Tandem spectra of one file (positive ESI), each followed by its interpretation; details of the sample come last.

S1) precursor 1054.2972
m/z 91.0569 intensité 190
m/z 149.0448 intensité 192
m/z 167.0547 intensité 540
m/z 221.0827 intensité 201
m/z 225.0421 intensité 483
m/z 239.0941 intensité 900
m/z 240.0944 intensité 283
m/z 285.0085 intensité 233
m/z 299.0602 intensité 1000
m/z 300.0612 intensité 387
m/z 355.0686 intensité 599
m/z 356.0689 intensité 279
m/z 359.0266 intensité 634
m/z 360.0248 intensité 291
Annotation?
Likely siloxane background ion. Confidence 0.95. RT = 758 s

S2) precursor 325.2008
m/z 209.1166 intensité 484 "C12H17O3+"
m/z 237.1114 intensité 1000 "C13H17O4+"
m/z 238.1147 intensité 52
m/z 269.1375 intensité 155 "C14H21O5+"
m/z 293.1742 intensité 56 "C17H25O4+"
Identity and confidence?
Ion C18H29O5+, likely [M+H]+ of C18H28O5; structure open. Confidence 0.82. RT = 556 s

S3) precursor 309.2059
m/z 57.0696 intensité 333 "C4H9+"
m/z 161.0957 intensité 129 "C11H13O+"
m/z 175.1113 intensité 128 "C12H15O+"
m/z 179.1063 intensité 144 "C11H15O2+"
m/z 193.1219 intensité 244 "C12H17O2+"
m/z 221.1167 intensité 395 "C13H17O3+"
m/z 235.1323 intensité 504 "C14H19O3+"
m/z 253.1429 intensité 757 "C14H21O4+"
m/z 273.1479 intensité 210
m/z 277.1793 intensité 127 "C17H25O3+"
m/z 291.1595 intensité 283
m/z 291.1954 intensité 1000
m/z 292.1984 intensité 128
m/z 309.2059 intensité 583 "precursor"
What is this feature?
Ion C18H29O4+, likely [M+H]+ of C18H28O4; structure open. Confidence 0.73. RT = 526 s

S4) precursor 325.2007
m/z 209.1166 intensité 465 "C12H17O3+"
m/z 237.1114 intensité 1000 "C13H17O4+"
m/z 269.1372 intensité 159 "C14H21O5+"
m/z 293.1748 intensité 59
What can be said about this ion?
Ion C18H29O5+, likely [M+H]+ of C18H28O5; structure open. Confidence 0.83. RT = 599 s

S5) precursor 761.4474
m/z 63.9876 intensité 42
m/z 155.0298 intensité 42
m/z 159.0294 intensité 42
m/z 230.9911 intensité 79
m/z 282.0239 intensité 45
m/z 285.2386 intensité 112
m/z 325.2334 intensité 496 "C17H34NaO4+"
m/z 326.2354 intensité 62
m/z 341.0493 intensité 68
m/z 391.1606 intensité 42 "C14H31O10S+"
m/z 417.2592 intensité 43
m/z 535.4299 intensité 1000
m/z 536.4318 intensité 327
m/z 552.2449 intensité 46
Identity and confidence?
Tentatively the lipid SQDG 28:0 (C37H70O12S, [M+Na]+). Confidence 0.66. RT = 735 s

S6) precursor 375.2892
m/z 57.0697 intensité 235 "C4H9+"
m/z 71.0850 intensité 186 "C5H11+"
m/z 142.1037 intensité 100
m/z 173.0945 intensité 190 "C12H13O+"
m/z 263.1404 intensité 195
m/z 263.1625 intensité 913 "C16H23O3+"
m/z 265.1573 intensité 162
m/z 273.2200 intensité 181 "C19H29O+"
m/z 311.1248 intensité 200
m/z 319.2259 intensité 1000 "C20H31O3+"
m/z 342.7632 intensité 99
m/z 343.1507 intensité 249
m/z 346.7649 intensité 104
m/z 359.9969 intensité 182
Best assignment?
Ion formula probably C24H39O3+. Confidence 0.81. RT = 663 s

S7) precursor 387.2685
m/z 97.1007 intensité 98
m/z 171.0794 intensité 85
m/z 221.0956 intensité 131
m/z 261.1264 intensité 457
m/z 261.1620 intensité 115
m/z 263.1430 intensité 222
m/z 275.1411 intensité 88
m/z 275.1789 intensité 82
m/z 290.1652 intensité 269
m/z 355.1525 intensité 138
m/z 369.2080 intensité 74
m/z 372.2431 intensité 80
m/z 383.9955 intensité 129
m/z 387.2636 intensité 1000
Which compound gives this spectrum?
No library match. No confident formula. Low-mass fragments fit 171.0794 C12H11O+, 97.1007 C7H13+. RT = 669 s

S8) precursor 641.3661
m/z 291.1194 intensité 47 "C14H20NaO5+"
m/z 292.1226 intensité 14
m/z 331.1870 intensité 65 "C18H28NaO4+"
m/z 332.1904 intensité 32
m/z 333.1660 intensité 151 "C17H26NaO5+"
m/z 334.1696 intensité 64
m/z 349.1973 intensité 84 "C18H30NaO5+"
m/z 350.2010 intensité 31
m/z 499.2274 intensité 17 "C26H36NaO8+"
m/z 585.3007 intensité 41 "C31H46NaO9+"
m/z 586.3045 intensité 26
m/z 597.3735 intensité 28 "C34H54NaO7+"
m/z 598.3768 intensité 24
m/z 641.3638 intensité 1000 "precursor"
What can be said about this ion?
Ion C35H54NaO9+, likely [M+Na]+ of C35H54O9; structure open. Confidence 0.84. RT = 615 s

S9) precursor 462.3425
m/z 104.1065 intensité 465 "C5H14NO+"
m/z 105.1096 intensité 25
m/z 132.1015 intensité 136 "C6H14NO2+"
m/z 462.3412 intensité 1000 "precursor"
Identity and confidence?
Tentatively LDGCC 14:0, CCCCCCCCCCCCCC(=O)OCC(O)COC(OCC[N+](C)(C)C)C(=O)[O-] or a related isomer (C24H47NO7, [M+H]+). Confidence 0.63. RT = 519 s.
Possible structures for C24H47NO7 [M+H]+ (probability): LDGCC 14:0, CCCCCCCCCCCCCC(=O)OCC(O)COC(OCC[N+](C)(C)C)C(=O)[O-] 63%; none of these 37%

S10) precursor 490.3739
m/z 104.1065 intensité 356 "C5H14NO+"
m/z 132.1014 intensité 102 "C6H14NO2+"
m/z 479.9954 intensité 15
m/z 490.3726 intensité 1000 "precursor"
Identity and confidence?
Likely LDGCC 16:0, CCCCCCCCCCCCCCCC(=O)OCC(O)COC(OCC[N+](C)(C)C)C(=O)[O-] or a close isomer (C26H51NO7, [M+H]+). Confidence 0.84. RT = 554 s.
Possible structures for C26H51NO7 [M+H]+ (probability): LDGCC 16:0, CCCCCCCCCCCCCCCC(=O)OCC(O)COC(OCC[N+](C)(C)C)C(=O)[O-] 84%; none of these 16%

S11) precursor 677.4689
m/z 397.1543 intensité 114 "C23H26O4P+"
m/z 435.2823 intensité 153
m/z 467.2320 intensité 558 "C28H36O4P+"
m/z 537.3101 intensité 1000 "C33H46O4P+"
m/z 607.3904 intensité 69 "C38H56O4P+"
Identity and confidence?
Ion formula probably C43H66O4P+. Confidence 0.67. RT = 774 s.
Possible structures for C43H65O4P [M+H]+ (probability): CCC(C)(C)c1ccc(OP(=O)(Oc2ccc(C(C)(C)CC)cc2C(C)(C)CC)Oc2ccc(C(C)(C)CC)cc2C(C)(C)CC)cc1 (in silico) 17%; none of these 83%

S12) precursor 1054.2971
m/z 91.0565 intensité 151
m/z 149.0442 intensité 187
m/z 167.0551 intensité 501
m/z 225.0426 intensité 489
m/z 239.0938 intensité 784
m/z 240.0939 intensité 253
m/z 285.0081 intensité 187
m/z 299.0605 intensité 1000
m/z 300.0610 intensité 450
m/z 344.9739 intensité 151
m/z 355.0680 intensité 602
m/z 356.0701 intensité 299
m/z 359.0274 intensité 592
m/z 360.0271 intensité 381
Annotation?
Likely siloxane background ion. Confidence 0.95. RT = 770 s

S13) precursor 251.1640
m/z 57.0702 intensité 25 "C4H9+"
m/z 139.0385 intensité 32 "C7H7O3+"
m/z 195.1010 intensité 604 "C11H15O3+"
m/z 209.1165 intensité 119 "C12H17O3+"
m/z 251.1629 intensité 1000 "precursor"
What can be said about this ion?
Tentatively 3,5-Di-Tert-Butyl-4-Hydroxybenzoic Acid, CC(C)(C)c1cc(C(=O)O)cc(C(C)(C)C)c1O (C15H22O3, [M+H]+). Likely class: Benzene and substituted derivatives. Confidence 0.56. RT = 517 s.
Possible structures for C15H22O3 [M+H]+ (probability): 3,5-Di-Tert-Butyl-4-Hydroxybenzoic Acid, CC(C)(C)c1cc(C(=O)O)cc(C(C)(C)C)c1O 56%; none of these 44%

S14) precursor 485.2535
m/z 149.0947 intensité 63 "C10H13O+"
m/z 217.0857 intensité 263 "C13H13O3+"
m/z 233.1165 intensité 88 "C14H17O3+"
m/z 249.1111 intensité 169 "C14H17O4+"
m/z 271.1306 intensité 61
m/z 273.1471 intensité 91 "C17H21O3+"
m/z 303.1589 intensité 88
m/z 304.1650 intensité 193 "C18H24O4+•"
m/z 341.1032 intensité 72
m/z 355.1543 intensité 88
m/z 397.1625 intensité 770 "C23H25O6+"
m/z 429.1866 intensité 238
m/z 453.2255 intensité 1000 "C27H33O6+"
m/z 453.2853 intensité 69
Annotation?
Ion formula probably C28H37O7+. Confidence 0.51. RT = 642 s

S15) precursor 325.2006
m/z 209.1166 intensité 481 "C12H17O3+"
m/z 237.1113 intensité 1000 "C13H17O4+"
m/z 269.1386 intensité 153
m/z 269.1653 intensité 107
m/z 293.1715 intensité 86
Which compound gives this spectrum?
Ion C18H29O5+, likely [M+H]+ of C18H28O5; structure open. Confidence 0.82. RT = 585 s

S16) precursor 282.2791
m/z 83.0851 intensité 111 "C6H11+"
m/z 95.0850 intensité 83 "C7H11+"
m/z 97.1006 intensité 176 "C7H13+"
m/z 109.1006 intensité 81 "C8H13+"
m/z 111.1164 intensité 117 "C8H15+"
m/z 114.0908 intensité 109 "C6H12NO+"
m/z 121.1006 intensité 73 "C9H13+"
m/z 128.1066 intensité 96 "C7H14NO+"
m/z 135.1164 intensité 109 "C10H15+"
m/z 149.1319 intensité 85 "C11H17+"
m/z 247.2413 intensité 315 "C18H31+"
m/z 250.1060 intensité 79
m/z 265.2518 intensité 296 "C18H33O+"
m/z 282.2780 intensité 1000 "precursor"
Best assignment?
Tentatively the lipid FA 18:1 amide (C18H35NO, [M+H]+). Confidence 0.52. RT = 635 s

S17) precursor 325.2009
m/z 209.1167 intensité 474 "C12H17O3+"
m/z 237.1116 intensité 1000 "C13H17O4+"
m/z 238.1149 intensité 61
m/z 269.1377 intensité 152 "C14H21O5+"
Annotation?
Ion C18H29O5+, likely [M+H]+ of C18H28O5; structure open. Confidence 0.82. RT = 545 s

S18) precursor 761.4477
m/z 230.9921 intensité 58
m/z 249.0028 intensité 56
m/z 285.2410 intensité 79 "C17H33O3+"
m/z 307.2231 intensité 50 "C17H32NaO3+"
m/z 325.2332 intensité 453 "C17H34NaO4+"
m/z 326.2369 intensité 69
m/z 535.4303 intensité 1000 "C31H60NaO5+"
m/z 536.4335 intensité 301
Annotation?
Tentatively the lipid SQDG 28:0 (C37H70O12S, [M+Na]+). Confidence 0.69. RT = 724 s

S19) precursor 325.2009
m/z 209.1165 intensité 492 "C12H17O3+"
m/z 237.1113 intensité 1000 "C13H17O4+"
m/z 269.1364 intensité 151 "C14H21O5+"
m/z 293.1732 intensité 62 "C17H25O4+"
Identity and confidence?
Ion C18H29O5+, likely [M+H]+ of C18H28O5; structure open. Confidence 0.83. RT = 649 s

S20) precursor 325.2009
m/z 209.1168 intensité 481 "C12H17O3+"
m/z 210.1201 intensité 54
m/z 237.1116 intensité 1000 "C13H17O4+"
m/z 238.1149 intensité 123
m/z 269.1378 intensité 148 "C14H21O5+"
Best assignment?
Ion C18H29O5+, likely [M+H]+ of C18H28O5; structure open. Confidence 0.82. RT = 544 s

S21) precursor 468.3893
m/z 57.0697 intensité 53 "C4H9+"
m/z 71.0850 intensité 130 "C5H11+"
m/z 85.1007 intensité 105 "C6H13+"
m/z 89.0591 intensité 1000
m/z 107.0693 intensité 78 "C4H11O3+"
m/z 111.1161 intensité 48 "C8H15+"
m/z 130.0850 intensité 54
m/z 133.0853 intensité 965
m/z 151.0956 intensité 49 "C6H15O4+"
m/z 177.1114 intensité 232
m/z 195.1220 intensité 70 "C8H19O5+"
m/z 239.1479 intensité 77 "C10H23O6+"
m/z 283.1731 intensité 252 "C12H27O7+"
m/z 455.9945 intensité 124
Which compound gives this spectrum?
Ion C24H54NO7+, likely [M+NH4]+ of C24H50O7; structure open. Likely class: Organooxygen compounds. Confidence 0.81. RT = 662 s.
Possible structures for C24H50O7 [M+NH4]+ (probability): Hexaethylene glycol monododecyl ether, CCCCCCCCCCCCOCCOCCOCCOCCOCCOCCO 38%; CCCCCCCCCCC(C)OCCOCCOCCOCCOCCOCCO (in silico) 5%; none of these 57%

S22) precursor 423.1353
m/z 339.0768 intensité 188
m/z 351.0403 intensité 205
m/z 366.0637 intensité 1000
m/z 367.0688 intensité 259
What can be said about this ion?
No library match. Candidate ion formulas, none certain: C24H24O5P+ (score 0.21, explains 65%); C14H23N4O11+ (score 0.12, explains 65%). RT = 658 s

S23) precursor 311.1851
m/z 209.1164 intensité 569 "C12H17O3+"
m/z 237.1112 intensité 1000 "C13H17O4+"
m/z 255.1217 intensité 159 "C13H19O5+"
What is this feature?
Ion C17H27O5+, likely [M+H]+ of C17H26O5; structure open. Confidence 0.83. RT = 597 s

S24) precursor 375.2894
m/z 57.0695 intensité 253 "C4H9+"
m/z 89.0589 intensité 28
m/z 161.0948 intensité 23 "C11H13O+"
m/z 179.1058 intensité 33 "C11H15O2+"
m/z 217.1580 intensité 335 "C15H21O+"
m/z 221.1528 intensité 22 "C14H21O2+"
m/z 235.1686 intensité 426 "C15H23O2+"
m/z 263.1634 intensité 132 "C16H23O3+"
m/z 273.2204 intensité 329 "C19H29O+"
m/z 290.2233 intensité 242 "C19H30O2+•"
m/z 291.2311 intensité 342 "C19H31O2+"
m/z 318.2184 intensité 72 "C20H30O3+•"
m/z 319.2257 intensité 528 "C20H31O3+"
m/z 375.2895 intensité 1000 "precursor"
What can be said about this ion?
Ion formula probably C24H39O3+. Confidence 0.56. RT = 672 s

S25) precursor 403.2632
m/z 105.0692 intensité 42 "C8H9+"
m/z 121.0643 intensité 59 "C8H9O+"
m/z 177.1266 intensité 40 "C12H17O+"
m/z 221.0953 intensité 1000 "C16H13O+"
m/z 287.1798 intensité 54
m/z 301.1575 intensité 60 "C22H21O+"
m/z 315.1732 intensité 69 "C23H23O+"
m/z 355.2043 intensité 68 "C26H27O+"
m/z 356.2120 intensité 56
m/z 371.2355 intensité 420 "C27H31O+"
m/z 403.2614 intensité 414 "precursor"
What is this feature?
Ion formula probably C28H35O2+. Confidence 0.61. RT = 649 s

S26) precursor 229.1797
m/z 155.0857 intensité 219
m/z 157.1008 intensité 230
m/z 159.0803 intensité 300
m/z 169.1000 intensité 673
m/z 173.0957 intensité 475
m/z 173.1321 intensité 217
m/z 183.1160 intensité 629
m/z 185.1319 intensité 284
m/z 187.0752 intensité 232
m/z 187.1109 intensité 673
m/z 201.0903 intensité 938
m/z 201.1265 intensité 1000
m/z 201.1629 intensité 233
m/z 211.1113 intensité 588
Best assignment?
The ion is C13H25O3+. A better scan would help confirm this. RT = 509 s

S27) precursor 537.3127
m/z 71.0851 intensité 76 "C5H11+"
m/z 327.0770 intensité 338 "C18H16O4P+"
m/z 397.1549 intensité 788 "C23H26O4P+"
m/z 467.2325 intensité 1000 "C28H36O4P+"
m/z 537.3060 intensité 470 "precursor"
Annotation?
Ion C33H46O4P+, likely [M+H]+ of C33H45O4P; structure open. Likely class: Organic phosphoric acids and derivatives. Confidence 0.78. RT = 703 s.
Possible structures for C33H45O4P [M+H]+ (probability): tris[4-(2-methylbutan-2-yl)phenyl] phosphate, CCC(C)(C)c1ccc(OP(=O)(Oc2ccc(C(C)(C)CC)cc2)Oc2ccc(C(C)(C)CC)cc2)cc1 49%; tris[2-(2-methylbutan-2-yl)phenyl] phosphate, CCC(C)(C)c1ccccc1OP(=O)(Oc1ccccc1C(C)(C)CC)Oc1ccccc1C(C)(C)CC 5%; none of these 46%

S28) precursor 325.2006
m/z 209.1163 intensité 472 "C12H17O3+"
m/z 237.1112 intensité 1000 "C13H17O4+"
m/z 269.0815 intensité 53
m/z 269.1370 intensité 178 "C14H21O5+"
m/z 293.1742 intensité 81 "C17H25O4+"
What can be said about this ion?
Ion C18H29O5+, likely [M+H]+ of C18H28O5; structure open. Confidence 0.81. RT = 568 s

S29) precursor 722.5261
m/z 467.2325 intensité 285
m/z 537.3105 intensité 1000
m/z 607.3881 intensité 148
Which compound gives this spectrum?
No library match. Candidate ion formulas, none certain: C45H73NO4P+ (score 0.12, explains 90%). RT = 776 s

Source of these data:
Source given for the study: environmental samples
Acquired on: LTQ Orbitrap Elite
Material: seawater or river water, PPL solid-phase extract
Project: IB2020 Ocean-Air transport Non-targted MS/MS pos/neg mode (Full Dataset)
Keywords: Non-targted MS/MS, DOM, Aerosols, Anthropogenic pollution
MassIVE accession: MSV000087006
